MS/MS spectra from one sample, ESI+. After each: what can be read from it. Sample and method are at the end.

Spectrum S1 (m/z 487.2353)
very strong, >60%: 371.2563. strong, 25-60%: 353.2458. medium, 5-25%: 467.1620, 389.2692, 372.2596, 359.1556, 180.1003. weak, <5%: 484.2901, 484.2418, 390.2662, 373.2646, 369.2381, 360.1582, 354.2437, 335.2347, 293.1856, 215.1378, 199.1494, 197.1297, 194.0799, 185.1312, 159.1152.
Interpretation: Likely formula C24H38O8S ([M+H]+, ion C24H39O8S+). Class: Steroids and steroid derivatives. Elutes at 271 s.
Peak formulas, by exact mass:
m/z 185.1312 C14H17+
m/z 353.2458 C21H37O2S+
m/z 371.2563 C21H39O3S+
m/z 389.2692 C24H37O4+ (H2O4S lost)
Structure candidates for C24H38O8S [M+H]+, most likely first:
32% CC(CCC(=O)O)C1CCC2C3C(OS(=O)(=O)O)CC4CC(=O)CCC4(C)C3CC(O)C12C
4% CC(CCC(=O)O)C1CCC2C3C(O)CC4CC(=O)CCC4(C)C3CC(OS(=O)(=O)O)C12C (in silico)
3% CC(CCC(=O)O)C1CCC2C3C(O)C=C4CC(OS(=O)(=O)O)CCC4(C)C3CC(O)C12C (in silico)
61% other

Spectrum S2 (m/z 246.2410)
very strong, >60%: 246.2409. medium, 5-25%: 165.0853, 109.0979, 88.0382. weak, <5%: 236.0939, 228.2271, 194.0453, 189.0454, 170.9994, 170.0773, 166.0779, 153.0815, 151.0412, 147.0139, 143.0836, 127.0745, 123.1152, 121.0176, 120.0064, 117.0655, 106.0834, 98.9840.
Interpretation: Best ion formula, uncertain: C14H32NO2+. This scan alone may not settle the call. Elutes at 273 s.

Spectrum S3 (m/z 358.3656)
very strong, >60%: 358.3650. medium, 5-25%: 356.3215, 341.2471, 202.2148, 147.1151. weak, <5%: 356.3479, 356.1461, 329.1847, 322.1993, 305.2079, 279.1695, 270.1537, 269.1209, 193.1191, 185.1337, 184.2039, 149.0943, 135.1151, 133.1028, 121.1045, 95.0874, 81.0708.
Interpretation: Best ion formula, uncertain: C22H48NO2+. This scan alone may not settle the call. Elutes at 273 s.

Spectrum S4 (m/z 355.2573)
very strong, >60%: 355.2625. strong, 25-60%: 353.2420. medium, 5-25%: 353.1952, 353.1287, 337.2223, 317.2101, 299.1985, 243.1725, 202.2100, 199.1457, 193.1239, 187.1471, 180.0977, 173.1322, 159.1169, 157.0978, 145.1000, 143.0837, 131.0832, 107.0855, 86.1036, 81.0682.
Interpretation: By mass alone: 107.0855 C8H11+. Elutes at 274 s.

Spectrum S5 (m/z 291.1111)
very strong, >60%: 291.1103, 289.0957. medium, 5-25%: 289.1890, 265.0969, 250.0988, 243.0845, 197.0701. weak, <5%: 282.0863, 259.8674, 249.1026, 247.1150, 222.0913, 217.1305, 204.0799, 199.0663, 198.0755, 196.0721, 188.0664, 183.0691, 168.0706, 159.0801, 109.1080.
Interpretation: Best ion formula, uncertain: C18H15N2O2+. This scan alone may not settle the call. Elutes at 278 s.

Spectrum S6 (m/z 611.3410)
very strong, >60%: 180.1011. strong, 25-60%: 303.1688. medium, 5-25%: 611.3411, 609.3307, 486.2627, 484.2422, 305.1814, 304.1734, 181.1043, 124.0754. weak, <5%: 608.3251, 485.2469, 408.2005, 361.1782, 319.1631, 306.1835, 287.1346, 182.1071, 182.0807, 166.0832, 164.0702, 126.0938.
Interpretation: Likely formula C33H46N4O7 ([M+H]+, ion C33H47N4O7+). Class: Tetrapyrroles and derivatives. Elutes at 279 s.
Peak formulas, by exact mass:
m/z 124.0754 C7H10NO+
m/z 180.1011 C10H14NO2+
m/z 303.1688 C17H23N2O3+
m/z 611.3411 C33H47N4O7+ precursor

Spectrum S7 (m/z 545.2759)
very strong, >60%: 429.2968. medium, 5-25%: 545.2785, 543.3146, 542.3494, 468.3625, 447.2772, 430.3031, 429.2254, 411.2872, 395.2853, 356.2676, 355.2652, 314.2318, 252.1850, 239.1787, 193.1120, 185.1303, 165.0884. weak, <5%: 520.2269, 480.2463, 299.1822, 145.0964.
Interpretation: Best ion formula, uncertain: C27H45O9S+. Class: Steroids and steroid derivatives. This scan alone may not settle the call. Elutes at 283 s.
Peak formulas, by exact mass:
m/z 165.0884 C10H13O2+
m/z 185.1303 C14H17+
m/z 239.1787 C18H23+
m/z 411.2872 C24H43O3S+
m/z 429.2968 C24H45O4S+
m/z 447.2772 C23H43O6S+ (C4H2O3 lost)
m/z 545.2785 C27H45O9S+ precursor

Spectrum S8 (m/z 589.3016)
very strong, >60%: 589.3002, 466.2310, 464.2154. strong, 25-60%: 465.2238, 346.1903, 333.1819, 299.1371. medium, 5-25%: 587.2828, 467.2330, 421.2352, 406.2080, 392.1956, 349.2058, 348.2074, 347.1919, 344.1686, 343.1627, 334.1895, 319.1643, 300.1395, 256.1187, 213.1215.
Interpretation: Likely formula C33H40N4O6 ([M+H]+, ion C33H41N4O6+). Class: Tetrapyrroles and derivatives. Elutes at 285 s.
Peak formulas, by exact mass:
m/z 213.1215 C10H17N2O3+
m/z 256.1187 C12H18NO5+
m/z 299.1371 C17H19N2O3+
m/z 334.1895 C21H24N3O+
m/z 346.1903 C22H24N3O+
m/z 348.2074 C22H26N3O+
m/z 349.2058 C14H29N4O6+
m/z 465.2238 C28H33O6+
m/z 589.3002 C33H41N4O6+ precursor
Structure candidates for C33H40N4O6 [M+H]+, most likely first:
13% CC=C1C(=CC2=NC(=Cc3[nH]c(CC4NC(=O)C(CC)=C4C)c(C)c3CCC(=O)O)C(CCC(=O)O)=C2C)NC(=O)C1C (in silico)
87% other

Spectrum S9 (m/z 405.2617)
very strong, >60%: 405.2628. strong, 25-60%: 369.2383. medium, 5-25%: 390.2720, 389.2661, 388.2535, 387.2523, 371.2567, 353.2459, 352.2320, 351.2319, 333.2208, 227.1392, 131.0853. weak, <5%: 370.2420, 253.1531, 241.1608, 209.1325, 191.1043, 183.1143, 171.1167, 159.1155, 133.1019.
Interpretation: Likely formula C24H36O5 ([M+H]+, ion C24H37O5+). Class: Steroids and steroid derivatives. Elutes at 289 s.
Peak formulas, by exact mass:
m/z 131.0853 C10H11+
m/z 133.1019 C10H13+
m/z 159.1155 C12H15+
m/z 171.1167 C13H15+
m/z 183.1143 C14H15+
m/z 191.1043 C12H15O2+
m/z 209.1325 C16H17+
m/z 333.2208 C24H29O+ (H8O4 lost)
m/z 351.2319 C24H31O2+ (3 H2O lost)
m/z 369.2383 C24H33O3+ (2 H2O lost)
m/z 387.2523 C24H35O4+ (H2O lost)
m/z 405.2628 C24H37O5+ precursor
Structure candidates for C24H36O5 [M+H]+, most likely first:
5% 3alpha-Hydroxy-1,7-dioxo-5beta-cholan-24-oic Acid, CC(CCC(=O)O)C1CCC2C3C(=O)CC4CC(O)CC(=O)C4(C)C3CCC12C
5% CC(CCC(=O)O)C1CCC2C3C(=O)C(O)C4CC(=O)CCC4(C)C3CCC12C
90% other

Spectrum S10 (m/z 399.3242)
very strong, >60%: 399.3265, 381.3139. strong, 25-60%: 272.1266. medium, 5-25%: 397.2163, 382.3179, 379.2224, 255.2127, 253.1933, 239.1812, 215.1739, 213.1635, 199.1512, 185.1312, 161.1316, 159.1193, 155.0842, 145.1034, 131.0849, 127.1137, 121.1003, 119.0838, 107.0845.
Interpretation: Best ion formula, uncertain: C27H43O2+. Elutes at 293 s.

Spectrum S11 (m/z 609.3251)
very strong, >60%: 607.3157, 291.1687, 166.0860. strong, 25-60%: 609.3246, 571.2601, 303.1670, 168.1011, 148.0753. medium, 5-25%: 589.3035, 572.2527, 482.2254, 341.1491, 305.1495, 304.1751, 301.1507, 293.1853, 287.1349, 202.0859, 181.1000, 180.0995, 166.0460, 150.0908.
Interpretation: Likely formula C33H44N4O7 ([M+H]+, ion C33H45N4O7+). Class: Tetrapyrroles and derivatives. This scan alone may not settle the call. Elutes at 293 s.
Peak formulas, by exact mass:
m/z 148.0753 C9H10NO+
m/z 150.0908 C9H12NO+
m/z 166.0460 C3H8N3O5+
m/z 166.0860 C9H12NO2+
m/z 168.1011 C9H14NO2+
m/z 181.1000 C14H13+
m/z 202.0859 C12H12NO2+
m/z 291.1687 C16H23N2O3+
m/z 293.1853 C16H25N2O3+
m/z 304.1751 C14H26NO6+
m/z 609.3246 C33H45N4O7+ precursor
Structure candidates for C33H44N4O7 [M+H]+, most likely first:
22% CCC1=C(C)C(Cc2[nH]c(Cc3[nH]c(CC4NC(=O)C(C)=C4CCO)c(C)c3CCC(=O)O)c(CCC(=O)O)c2C)NC1=O
3% CC=C1C(=O)NC(Cc2[nH]c(Cc3[nH]c(=CC4NC(=O)C(C)C4CC)c(=CO)c3CCC(=O)O)c(CCC(=O)O)c2C)C1C
3% CCC1C(=O)NC(Cc2[nH]c(Cc3[nH]c(C=C4NC(=O)C(C)C4CC)c(C)c3CCC(=O)O)c(CCC(=O)O)c2C)C1=CO
72% other

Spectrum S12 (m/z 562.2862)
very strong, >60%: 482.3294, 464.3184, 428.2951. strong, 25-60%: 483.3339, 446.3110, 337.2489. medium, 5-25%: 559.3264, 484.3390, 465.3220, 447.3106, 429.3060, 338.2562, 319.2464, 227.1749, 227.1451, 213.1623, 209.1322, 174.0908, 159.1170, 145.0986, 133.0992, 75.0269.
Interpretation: Best ion formula, uncertain: C27H48NO7S2+. Elutes at 294 s.
Peak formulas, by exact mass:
m/z 75.0269 C3H7S+
m/z 133.0992 C10H13+
m/z 159.1170 C12H15+
m/z 174.0908 C11H12NO+
m/z 209.1322 C16H17+
m/z 213.1623 C16H21+
m/z 227.1451 C13H23OS+
m/z 337.2489 C24H33O+
m/z 464.3184 C27H46NO3S+ (H2O4S lost)
m/z 482.3294 C27H48NO4S+ (SO3 lost)

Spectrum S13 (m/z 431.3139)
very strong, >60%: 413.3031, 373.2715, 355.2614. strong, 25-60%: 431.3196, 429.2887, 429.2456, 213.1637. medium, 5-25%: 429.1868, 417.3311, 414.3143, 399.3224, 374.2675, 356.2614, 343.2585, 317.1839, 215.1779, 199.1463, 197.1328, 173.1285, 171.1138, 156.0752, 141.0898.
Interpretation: Precursor loses H2O to 413.3031. Tentative formulas, best first: C22H43N2O6+ (72% of fragment height); C25H44NaO4+ (68% of fragment height). Elutes at 294 s.

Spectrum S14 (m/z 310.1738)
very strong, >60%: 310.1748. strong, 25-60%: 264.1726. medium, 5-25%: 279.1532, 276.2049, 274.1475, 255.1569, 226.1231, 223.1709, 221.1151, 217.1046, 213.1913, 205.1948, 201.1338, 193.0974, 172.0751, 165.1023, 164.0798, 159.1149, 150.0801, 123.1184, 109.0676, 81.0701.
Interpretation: Best ion formula, uncertain: C15H24N3O4+. This scan alone may not settle the call. Elutes at 301 s.

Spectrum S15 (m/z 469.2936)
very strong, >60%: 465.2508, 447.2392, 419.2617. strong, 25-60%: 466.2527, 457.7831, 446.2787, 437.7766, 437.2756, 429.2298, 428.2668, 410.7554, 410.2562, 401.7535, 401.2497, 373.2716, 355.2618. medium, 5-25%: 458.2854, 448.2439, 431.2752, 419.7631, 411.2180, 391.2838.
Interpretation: Best ion formula, uncertain: C27H42NaO5+. This ion alone may not settle the call. Some main peaks are unassigned, so the spectrum may be mixed. Elutes at 301 s.

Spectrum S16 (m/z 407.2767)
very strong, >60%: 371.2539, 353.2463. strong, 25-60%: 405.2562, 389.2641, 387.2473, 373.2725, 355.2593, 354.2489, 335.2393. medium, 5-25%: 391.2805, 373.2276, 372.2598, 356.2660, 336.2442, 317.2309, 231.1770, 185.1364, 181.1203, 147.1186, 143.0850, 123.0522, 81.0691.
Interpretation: Composition C24H39O5+; not identified further. Elutes at 303 s.

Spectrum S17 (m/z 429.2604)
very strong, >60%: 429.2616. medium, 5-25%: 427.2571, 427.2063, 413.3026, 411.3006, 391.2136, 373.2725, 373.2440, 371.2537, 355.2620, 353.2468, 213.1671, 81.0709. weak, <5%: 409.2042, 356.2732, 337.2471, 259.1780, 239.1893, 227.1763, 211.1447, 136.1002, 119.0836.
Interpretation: Best ion formula, uncertain: C24H38NaO5+. Elutes at 304 s.

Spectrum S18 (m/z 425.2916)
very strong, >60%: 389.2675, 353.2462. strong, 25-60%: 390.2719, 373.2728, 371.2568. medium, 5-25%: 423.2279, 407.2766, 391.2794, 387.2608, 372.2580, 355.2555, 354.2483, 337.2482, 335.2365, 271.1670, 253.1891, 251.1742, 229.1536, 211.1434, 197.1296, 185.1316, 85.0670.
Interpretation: Likely formula C24H40O6 ([M+H]+, ion C24H41O6+). Class: Steroids and steroid derivatives. Elutes at 309 s.
Peak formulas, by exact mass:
m/z 185.1316 C14H17+
m/z 197.1296 C15H17+
m/z 335.2365 C24H31O+ (H10O5 lost)
m/z 353.2462 C24H33O2+ (H8O4 lost)
m/z 371.2568 C24H35O3+ (3 H2O lost)
m/z 389.2675 C24H37O4+ (2 H2O lost)
m/z 407.2766 C24H39O5+ (H2O lost)
Structure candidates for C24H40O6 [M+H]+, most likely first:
10% CC(CCC(=O)O)C1CCC2C3C(O)C(O)C4CC(O)CCC4(C)C3CC(O)C12C
5% CC(CCC(=O)O)C1CCC2C3C(O)CC4(O)CC(O)CCC4(C)C3CC(O)C12C
4% CC(CCC(=O)O)C1CCC2C3C(O)C(O)C4CC(O)C(O)CC4(C)C3CCC12C
81% other

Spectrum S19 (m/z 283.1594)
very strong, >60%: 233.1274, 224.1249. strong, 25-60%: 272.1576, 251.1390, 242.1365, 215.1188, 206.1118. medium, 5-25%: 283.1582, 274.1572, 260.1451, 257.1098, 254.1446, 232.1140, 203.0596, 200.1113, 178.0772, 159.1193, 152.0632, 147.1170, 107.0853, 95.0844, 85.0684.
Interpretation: Best ion formula, uncertain: C12H24N2NaO4+. This scan alone may not settle the call. Elutes at 315 s.

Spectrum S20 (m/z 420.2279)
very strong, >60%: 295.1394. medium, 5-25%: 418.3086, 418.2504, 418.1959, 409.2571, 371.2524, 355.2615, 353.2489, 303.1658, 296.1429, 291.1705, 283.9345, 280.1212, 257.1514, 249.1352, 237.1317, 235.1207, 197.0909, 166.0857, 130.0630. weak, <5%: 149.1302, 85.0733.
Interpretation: Best ion formula, uncertain: C25H30N3O3+. This scan alone may not settle the call. Some main peaks are unassigned, so the spectrum may be mixed. Elutes at 316 s.

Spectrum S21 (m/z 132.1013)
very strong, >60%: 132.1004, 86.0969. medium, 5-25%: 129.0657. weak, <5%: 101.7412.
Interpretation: Likely formula C6H13NO2 ([M+H]+, ion C6H14NO2+). Class: Carboxylic acids and derivatives. This scan alone may not settle the call. Elutes at 316 s.
Peak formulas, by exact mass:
m/z 86.0969 C5H12N+ (CH2O2 lost)
m/z 132.1004 C6H14NO2+ precursor
Structure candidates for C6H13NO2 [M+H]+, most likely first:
9% 2-(propylamino)propanoic acid, CCCNC(C)C(=O)O
8% Leucine, CC(C)CC(N)C(=O)O
83% other

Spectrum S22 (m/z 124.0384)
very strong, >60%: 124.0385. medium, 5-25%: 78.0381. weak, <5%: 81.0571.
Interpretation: Composition C6H6NO2+; not identified further. This scan alone may not settle the call. Elutes at 316 s.

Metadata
Source: Mus musculus
Instrument: maXis
Preparation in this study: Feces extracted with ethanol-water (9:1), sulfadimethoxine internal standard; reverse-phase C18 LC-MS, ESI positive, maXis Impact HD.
Sample: extract: ethanol-water (9:1); strain: FVB; treatment: high-fat diet; genotype: Iga knockout; antibiotics: none; material: feces; health: FVB, NASH driven HCC, no IgA; method: reverse phase C18, ESI positive, maXis Impact HD; time: 5 months
Project: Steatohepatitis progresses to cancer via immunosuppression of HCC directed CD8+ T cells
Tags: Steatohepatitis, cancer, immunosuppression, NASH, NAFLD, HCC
